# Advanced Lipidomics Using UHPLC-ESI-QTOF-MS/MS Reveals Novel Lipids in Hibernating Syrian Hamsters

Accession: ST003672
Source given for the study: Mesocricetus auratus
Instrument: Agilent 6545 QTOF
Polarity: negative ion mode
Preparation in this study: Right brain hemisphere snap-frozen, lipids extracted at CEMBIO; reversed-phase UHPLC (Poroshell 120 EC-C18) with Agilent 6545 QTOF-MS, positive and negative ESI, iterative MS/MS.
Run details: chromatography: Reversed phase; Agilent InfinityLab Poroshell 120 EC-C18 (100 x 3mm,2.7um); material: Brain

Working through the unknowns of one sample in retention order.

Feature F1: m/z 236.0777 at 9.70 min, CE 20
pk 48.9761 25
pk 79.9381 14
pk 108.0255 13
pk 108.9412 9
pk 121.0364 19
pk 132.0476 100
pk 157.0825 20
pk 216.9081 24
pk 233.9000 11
Formula candidates: C9H18NO2S2- (score 0.24, explains 60%); C12H14NO2S- (score 0.15, explains 44%).

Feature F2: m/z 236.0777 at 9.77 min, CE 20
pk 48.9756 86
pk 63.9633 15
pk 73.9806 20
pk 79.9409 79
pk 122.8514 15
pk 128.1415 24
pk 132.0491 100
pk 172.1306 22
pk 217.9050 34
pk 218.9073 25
Formula candidates: C9H18NO2S2- (score 0.35, explains 59%).

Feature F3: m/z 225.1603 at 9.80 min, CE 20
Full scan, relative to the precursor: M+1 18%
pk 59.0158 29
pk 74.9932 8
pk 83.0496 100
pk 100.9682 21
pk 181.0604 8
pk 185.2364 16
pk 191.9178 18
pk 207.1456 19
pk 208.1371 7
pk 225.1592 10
Ion formula probably C12H21N2O2-. This spectrum alone may not be enough to confirm it.

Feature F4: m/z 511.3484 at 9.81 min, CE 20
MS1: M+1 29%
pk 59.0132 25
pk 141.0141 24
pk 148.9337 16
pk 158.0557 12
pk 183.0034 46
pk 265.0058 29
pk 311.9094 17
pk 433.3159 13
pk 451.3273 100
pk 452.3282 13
Precursor loses C2H4O2 to 451.3273.

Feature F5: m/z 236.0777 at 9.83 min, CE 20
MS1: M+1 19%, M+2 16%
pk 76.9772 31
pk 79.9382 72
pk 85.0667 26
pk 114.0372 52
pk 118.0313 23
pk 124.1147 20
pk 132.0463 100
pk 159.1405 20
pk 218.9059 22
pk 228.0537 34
No annotation.

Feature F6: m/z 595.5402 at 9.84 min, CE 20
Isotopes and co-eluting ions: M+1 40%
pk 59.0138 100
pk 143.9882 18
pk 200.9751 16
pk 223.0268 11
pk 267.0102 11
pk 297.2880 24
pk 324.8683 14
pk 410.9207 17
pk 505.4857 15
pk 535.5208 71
Formula candidates: C36H71N2O4- (score 0.20, explains 46%). Precursor loses C2H4O2 to 535.5208.

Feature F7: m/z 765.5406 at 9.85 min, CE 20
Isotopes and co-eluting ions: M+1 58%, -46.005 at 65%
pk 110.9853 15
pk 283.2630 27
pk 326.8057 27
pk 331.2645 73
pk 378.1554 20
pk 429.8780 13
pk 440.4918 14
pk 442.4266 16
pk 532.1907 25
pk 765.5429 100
Ion formula probably C44H78O8P-. A better scan would help confirm this.

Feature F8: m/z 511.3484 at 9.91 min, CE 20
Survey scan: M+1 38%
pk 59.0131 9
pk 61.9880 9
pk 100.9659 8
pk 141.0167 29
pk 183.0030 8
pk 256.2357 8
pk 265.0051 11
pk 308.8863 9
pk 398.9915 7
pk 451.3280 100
Precursor loses C2H4O2 to 451.3280.
